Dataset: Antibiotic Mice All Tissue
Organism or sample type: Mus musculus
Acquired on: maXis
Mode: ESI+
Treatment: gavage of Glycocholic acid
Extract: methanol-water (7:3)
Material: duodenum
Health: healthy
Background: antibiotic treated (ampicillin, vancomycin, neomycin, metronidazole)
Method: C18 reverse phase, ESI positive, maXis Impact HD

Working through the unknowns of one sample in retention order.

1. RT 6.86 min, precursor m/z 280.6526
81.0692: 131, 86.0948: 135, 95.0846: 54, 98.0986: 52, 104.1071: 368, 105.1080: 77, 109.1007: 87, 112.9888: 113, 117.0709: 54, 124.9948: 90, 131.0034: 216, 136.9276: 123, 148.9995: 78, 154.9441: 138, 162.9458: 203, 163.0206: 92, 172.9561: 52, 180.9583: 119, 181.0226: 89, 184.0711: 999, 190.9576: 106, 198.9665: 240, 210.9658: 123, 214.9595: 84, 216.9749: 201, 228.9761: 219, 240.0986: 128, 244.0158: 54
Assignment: Likely inorganic or metal-containing ion. This scan alone may not settle the call. (p = 0.64)

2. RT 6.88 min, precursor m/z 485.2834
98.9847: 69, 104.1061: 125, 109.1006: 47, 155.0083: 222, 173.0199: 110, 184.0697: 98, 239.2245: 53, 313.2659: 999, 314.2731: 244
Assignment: Ion formula probably C22H46O9P+. This scan alone may not settle the call.

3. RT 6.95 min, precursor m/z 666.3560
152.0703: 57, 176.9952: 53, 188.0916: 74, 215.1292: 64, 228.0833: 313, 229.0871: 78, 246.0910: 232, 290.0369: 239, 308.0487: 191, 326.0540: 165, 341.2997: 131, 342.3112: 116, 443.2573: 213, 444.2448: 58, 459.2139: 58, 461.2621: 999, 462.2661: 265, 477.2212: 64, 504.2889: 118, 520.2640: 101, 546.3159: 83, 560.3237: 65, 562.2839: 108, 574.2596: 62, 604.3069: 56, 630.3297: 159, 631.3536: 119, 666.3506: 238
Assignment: Ion formula probably C29H58NNaO12P+. (p = 0.77).
Candidates for C29H58NO12P [M+Na]+, with the chance of each: CCCCCCCCCCCCCCCCCC(=O)OCC(O)COP(=O)(O)OCCNCC1(O)OCC(O)C(O)C1O, p=0.07; CCCCCCCCCCCCCCCCCC(=O)OC(CO)COP(=O)(O)OCCNCC1(O)OCC(O)C(O)C1O, p=0.06; something else, p=0.87
Peak formulas, by exact mass: 152.0703 = C8H10NO2+; 188.0916 = C8H14NO4+; 228.0833 = C8H15NNaO5+; 246.0910 = C17H12NO+; 342.3112 = C22H41NNa+; 443.2573 = C21H40NaO8+; 444.2448 = C20H40NNaO6P+; 477.2212 = C20H39NaO9P+; 520.2640 = C22H44NNaO9P+; 666.3506 = precursor
